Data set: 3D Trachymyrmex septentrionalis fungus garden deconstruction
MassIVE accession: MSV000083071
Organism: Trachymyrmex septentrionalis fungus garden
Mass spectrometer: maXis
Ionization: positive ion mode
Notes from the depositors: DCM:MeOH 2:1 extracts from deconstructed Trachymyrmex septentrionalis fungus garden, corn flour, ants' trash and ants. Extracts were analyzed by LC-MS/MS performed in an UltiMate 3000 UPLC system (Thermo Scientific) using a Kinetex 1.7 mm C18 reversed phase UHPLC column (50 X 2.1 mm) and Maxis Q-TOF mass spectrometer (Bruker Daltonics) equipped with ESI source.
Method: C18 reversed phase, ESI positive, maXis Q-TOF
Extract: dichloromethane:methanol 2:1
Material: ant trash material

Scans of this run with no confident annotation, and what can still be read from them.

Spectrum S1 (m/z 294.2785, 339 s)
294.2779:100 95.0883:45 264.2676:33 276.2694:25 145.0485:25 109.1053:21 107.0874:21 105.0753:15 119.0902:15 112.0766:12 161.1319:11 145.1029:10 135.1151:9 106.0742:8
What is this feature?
The ion is C19H36NO+.

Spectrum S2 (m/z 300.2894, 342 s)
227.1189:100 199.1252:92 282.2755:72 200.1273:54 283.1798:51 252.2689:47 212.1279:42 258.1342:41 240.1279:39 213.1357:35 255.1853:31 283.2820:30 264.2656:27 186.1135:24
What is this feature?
The ion is C18H38NO2+. Much of the strong signal is not assigned to this ion.

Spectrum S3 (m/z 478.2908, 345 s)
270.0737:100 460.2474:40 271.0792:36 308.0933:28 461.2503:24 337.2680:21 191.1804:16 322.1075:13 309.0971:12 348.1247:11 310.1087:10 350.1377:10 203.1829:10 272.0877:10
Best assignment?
The ion is C23H45NO7P+. A better scan would help confirm this.

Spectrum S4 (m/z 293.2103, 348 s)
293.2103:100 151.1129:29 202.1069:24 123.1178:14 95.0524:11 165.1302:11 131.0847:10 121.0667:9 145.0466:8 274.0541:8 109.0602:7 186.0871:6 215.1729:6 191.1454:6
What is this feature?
Likely formula C18H28O3 ([M+H]+, ion C18H29O3+).

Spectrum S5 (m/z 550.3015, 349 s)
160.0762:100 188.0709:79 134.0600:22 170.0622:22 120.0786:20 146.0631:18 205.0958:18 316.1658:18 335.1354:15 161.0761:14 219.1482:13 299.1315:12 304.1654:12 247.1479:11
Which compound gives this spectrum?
Likely formula C30H39N5O5 ([M+H]+, ion C30H40N5O5+). Estimated probability 0.78.
Assigned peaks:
- 134.0600 = C8H8NO+
- 160.0762 = C10H10NO+
- 188.0709 = C11H10NO2+
- 219.1482 = C13H19N2O+
- 247.1479 = C19H19+
- 299.1315 = C21H17NO+•
- 304.1654 = C16H22N3O3+
- 316.1658 = C17H22N3O3+
- 335.1354 = C15H19N4O5+

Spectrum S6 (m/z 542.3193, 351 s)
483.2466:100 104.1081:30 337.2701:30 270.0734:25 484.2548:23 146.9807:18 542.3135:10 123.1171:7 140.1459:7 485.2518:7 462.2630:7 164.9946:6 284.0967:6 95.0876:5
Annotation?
Tentatively the lipid LPC 18:2 (C26H50NO7P, [M+Na]+). Estimated probability 0.58.
Assigned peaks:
- 104.1081 = C5H14NO+
- 123.1171 = C9H15+
- 146.9807 = C2H5NaO4P+
- 337.2701 = C19H38NaO3+
- 462.2630 = C22H41NO7P+ (loss of C4H9Na)
- 483.2466 = C23H41NaO7P+ (loss of C3H9N)

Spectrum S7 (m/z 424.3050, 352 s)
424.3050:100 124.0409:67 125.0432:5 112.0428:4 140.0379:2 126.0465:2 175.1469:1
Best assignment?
Best ion formula, uncertain: C24H42NO5+. A better scan would help confirm this.

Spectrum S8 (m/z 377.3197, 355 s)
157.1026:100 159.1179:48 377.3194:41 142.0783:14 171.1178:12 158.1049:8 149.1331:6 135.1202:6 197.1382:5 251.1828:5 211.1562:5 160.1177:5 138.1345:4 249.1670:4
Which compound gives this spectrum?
Best ion formula, uncertain: C28H41+. A better scan would help confirm this.

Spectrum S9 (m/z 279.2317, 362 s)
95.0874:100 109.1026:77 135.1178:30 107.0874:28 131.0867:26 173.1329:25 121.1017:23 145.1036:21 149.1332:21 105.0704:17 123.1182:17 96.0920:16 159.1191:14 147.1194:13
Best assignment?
The ion is C18H31O2+. A better scan would help confirm this.

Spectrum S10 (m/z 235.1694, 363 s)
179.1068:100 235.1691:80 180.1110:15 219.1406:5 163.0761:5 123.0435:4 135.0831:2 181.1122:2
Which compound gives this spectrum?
[M+H]+ of C15H22O2; best candidate, uncertain: 3,5-Ditert-butyl-4-hydroxybenzaldehyde, CC(C)(C)c1cc(C=O)cc(C(C)(C)C)c1O. A better scan would help confirm this. Estimated probability 0.68.
Assigned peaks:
- 123.0435 = C7H7O2+
- 163.0761 = C10H11O2+ (loss of C5H12)
- 179.1068 = C11H15O2+ (loss of C4H8)
- 235.1691 = precursor
Chance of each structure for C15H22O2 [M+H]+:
- 3,5-Ditert-butyl-4-hydroxybenzaldehyde, CC(C)(C)c1cc(C=O)cc(C(C)(C)C)c1O: 68%
- 3,5-Di-tert-butylsalicylaldehyde, CC(C)(C)c1cc(C=O)c(O)c(C(C)(C)C)c1: 17%
- other: 15%

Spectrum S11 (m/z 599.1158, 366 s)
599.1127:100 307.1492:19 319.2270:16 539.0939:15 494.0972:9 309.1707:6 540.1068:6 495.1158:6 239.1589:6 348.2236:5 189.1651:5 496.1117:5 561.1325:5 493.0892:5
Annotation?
Best ion formula, uncertain: C30H24NaO12+. A better scan would help confirm this.

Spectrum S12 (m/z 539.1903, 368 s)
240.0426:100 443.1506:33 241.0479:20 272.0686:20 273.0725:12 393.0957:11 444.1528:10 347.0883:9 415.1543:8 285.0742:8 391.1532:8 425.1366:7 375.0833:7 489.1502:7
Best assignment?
Likely formula C29H30O10 ([M+H]+, ion C29H31O10+). Estimated probability 0.83.
Assigned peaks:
- 240.0426 = C14H8O4+•
- 272.0686 = C15H12O5+•
- 285.0742 = C16H13O5+
- 391.1532 = C24H23O5+
- 393.0957 = C22H17O7+
- 415.1543 = C26H23O5+
- 425.1366 = C27H21O5+
- 443.1506 = C27H23O6+ (loss of C2H8O4)
Chance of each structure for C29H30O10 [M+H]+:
- Bisorbicillchaetone A, CC=CCCC(=O)C1=C(O)C2(C)C(=O)C(C)(O)C1C1C2c2oc3cc(C)cc(O)c3c(=O)c2C1(O)C(=O)OC: 16%
- other: 84%

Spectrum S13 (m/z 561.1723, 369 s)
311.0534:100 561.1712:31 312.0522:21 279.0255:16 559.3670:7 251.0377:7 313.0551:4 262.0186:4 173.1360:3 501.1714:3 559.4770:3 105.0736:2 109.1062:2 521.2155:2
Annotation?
Best ion formula, uncertain: C29H30NaO10+. Estimated probability 0.56.
Assigned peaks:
- 251.0377 = C6H12NaO9+
- 279.0255 = C14H8NaO5+
- 561.1712 = precursor

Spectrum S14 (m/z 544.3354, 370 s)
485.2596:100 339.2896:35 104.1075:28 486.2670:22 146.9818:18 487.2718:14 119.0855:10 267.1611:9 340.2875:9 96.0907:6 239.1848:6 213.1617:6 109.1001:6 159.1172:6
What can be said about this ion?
Best ion formula, uncertain: C26H52NNaO7P+.

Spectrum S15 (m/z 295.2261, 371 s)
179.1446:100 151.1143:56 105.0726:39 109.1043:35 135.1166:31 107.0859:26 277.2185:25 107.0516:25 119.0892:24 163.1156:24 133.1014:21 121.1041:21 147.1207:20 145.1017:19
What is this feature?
The ion is C18H31O3+. A better scan would help confirm this. Much of the strong signal is not assigned to this ion.

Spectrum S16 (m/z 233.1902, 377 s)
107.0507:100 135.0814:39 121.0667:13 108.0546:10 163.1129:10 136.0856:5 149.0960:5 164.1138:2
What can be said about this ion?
Best ion formula, uncertain: C16H25O+. This spectrum alone may not be enough to confirm it. Much of the strong signal is not assigned to this ion.

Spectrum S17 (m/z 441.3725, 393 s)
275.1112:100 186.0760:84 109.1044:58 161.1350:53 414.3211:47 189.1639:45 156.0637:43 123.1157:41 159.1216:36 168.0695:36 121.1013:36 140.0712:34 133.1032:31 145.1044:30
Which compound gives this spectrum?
Low-mass fragments fit 140.0712 C7H10NO2+, 121.1013 C9H13+. No formula scored well. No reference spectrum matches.

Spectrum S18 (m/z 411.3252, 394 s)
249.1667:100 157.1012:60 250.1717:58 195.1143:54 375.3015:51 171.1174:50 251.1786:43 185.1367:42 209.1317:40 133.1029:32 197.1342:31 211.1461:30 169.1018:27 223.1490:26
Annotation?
Best ion formula, uncertain: C28H43O2+. A better scan would help confirm this.

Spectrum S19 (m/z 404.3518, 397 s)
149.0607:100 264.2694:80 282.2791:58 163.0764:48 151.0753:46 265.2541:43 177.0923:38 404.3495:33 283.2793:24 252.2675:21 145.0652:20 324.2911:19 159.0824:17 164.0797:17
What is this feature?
Tentatively 2-(octadecylamino)-2-phenylacetic acid, CCCCCCCCCCCCCCCCCCNC(C(=O)O)c1ccccc1 or a related isomer (C26H45NO2, [M+H]+). Estimated probability 0.58.
Assigned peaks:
- 145.0652 = C10H9O+
- 149.0607 = C9H9O2+
- 151.0753 = C9H11O2+
- 163.0764 = C10H11O2+
- 252.2675 = C17H34N+
- 264.2694 = C18H34N+
- 265.2541 = C18H33O+
- 282.2791 = C18H36NO+
- 324.2911 = C20H38NO2+ (loss of C6H8)
- 404.3495 = precursor
Chance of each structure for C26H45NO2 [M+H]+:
- 2-(octadecylamino)-2-phenylacetic acid, CCCCCCCCCCCCCCCCCCNC(C(=O)O)c1ccccc1: 18%
- other: 82%

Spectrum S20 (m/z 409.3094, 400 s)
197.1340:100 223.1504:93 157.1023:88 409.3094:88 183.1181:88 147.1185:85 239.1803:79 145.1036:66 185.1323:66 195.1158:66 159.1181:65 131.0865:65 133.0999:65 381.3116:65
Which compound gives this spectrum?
Best ion formula, uncertain: C28H41O2+. This spectrum alone may not be enough to confirm it. Estimated probability 0.63.
Assigned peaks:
- 131.0865 = C10H11+
- 185.1323 = C14H17+
- 195.1158 = C15H15+
- 239.1803 = C18H23+
- 409.3094 = precursor

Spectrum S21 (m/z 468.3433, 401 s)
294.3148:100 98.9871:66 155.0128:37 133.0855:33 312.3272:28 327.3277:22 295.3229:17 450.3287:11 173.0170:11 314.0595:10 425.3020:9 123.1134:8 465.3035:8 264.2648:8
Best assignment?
Probably LPE O-18:0, C23H50NO6P, as [M+H]+. Estimated probability 0.77.
Assigned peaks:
- 294.3148 = C20H40N+
- 312.3272 = C20H42NO+
- 327.3277 = C21H43O2+
- 425.3020 = C21H46O6P+ (loss of C2H5N)

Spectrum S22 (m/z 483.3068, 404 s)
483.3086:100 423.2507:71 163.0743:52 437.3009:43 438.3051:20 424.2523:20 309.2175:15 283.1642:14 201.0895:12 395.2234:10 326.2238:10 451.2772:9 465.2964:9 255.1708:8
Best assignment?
Mass differences fit H2O to 465.2964, CH2O2 to 437.3009. No formula scored well. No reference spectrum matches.

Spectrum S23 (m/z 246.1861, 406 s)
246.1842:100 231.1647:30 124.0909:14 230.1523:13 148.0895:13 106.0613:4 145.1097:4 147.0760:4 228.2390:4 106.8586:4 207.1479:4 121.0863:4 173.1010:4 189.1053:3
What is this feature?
The ion is C16H24NO+. A better scan would help confirm this.

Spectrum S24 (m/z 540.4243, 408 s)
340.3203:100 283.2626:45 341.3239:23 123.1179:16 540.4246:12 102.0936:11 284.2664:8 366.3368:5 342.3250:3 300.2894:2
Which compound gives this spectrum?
Likely formula C31H57NO6 ([M+H]+, ion C31H58NO6+). Likely class: Fatty Acyls. Estimated probability 0.81.
Assigned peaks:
- 123.1179 = C9H15+
- 283.2626 = C18H35O2+
- 340.3203 = C21H42NO2+
- 366.3368 = C23H44NO2+
- 540.4246 = precursor
Chance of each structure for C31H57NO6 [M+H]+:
- CCCCCCCCCCCCCCCC(=O)OCCN1C(C)(C)CC(OC(=O)CCC(=O)O)CC1(C)C (in silico): 23%
- other: 77%

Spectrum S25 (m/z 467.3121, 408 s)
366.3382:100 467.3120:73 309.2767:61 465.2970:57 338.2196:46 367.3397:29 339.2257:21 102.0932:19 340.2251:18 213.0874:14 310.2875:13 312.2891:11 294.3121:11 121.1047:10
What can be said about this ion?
The ion is C28H44NaO4+. Another ion of the same compound would help confirm this.

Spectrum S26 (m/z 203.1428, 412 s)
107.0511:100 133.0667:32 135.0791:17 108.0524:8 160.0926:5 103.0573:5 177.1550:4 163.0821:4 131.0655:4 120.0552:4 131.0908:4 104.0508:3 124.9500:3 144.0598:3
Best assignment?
Best ion formula, uncertain: C14H19O+. This spectrum alone may not be enough to confirm it. Much of the strong signal is not assigned to this ion.

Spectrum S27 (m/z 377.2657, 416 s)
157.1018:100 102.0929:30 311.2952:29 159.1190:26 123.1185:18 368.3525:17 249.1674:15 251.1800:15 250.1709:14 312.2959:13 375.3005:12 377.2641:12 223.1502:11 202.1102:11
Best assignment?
The ion is C21H38NaO4+. Another ion of the same compound would help confirm this. Much of the strong signal is not assigned to this ion.

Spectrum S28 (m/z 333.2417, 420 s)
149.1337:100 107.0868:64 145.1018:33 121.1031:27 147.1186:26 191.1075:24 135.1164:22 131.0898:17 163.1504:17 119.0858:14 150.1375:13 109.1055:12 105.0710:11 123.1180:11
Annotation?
The ion is C21H33O3+. A better scan would help confirm this.

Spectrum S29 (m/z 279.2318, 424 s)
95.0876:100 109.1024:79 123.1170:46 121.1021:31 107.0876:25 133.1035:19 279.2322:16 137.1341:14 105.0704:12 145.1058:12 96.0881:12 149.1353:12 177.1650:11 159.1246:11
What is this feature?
The ion is C18H31O2+. A better scan would help confirm this.
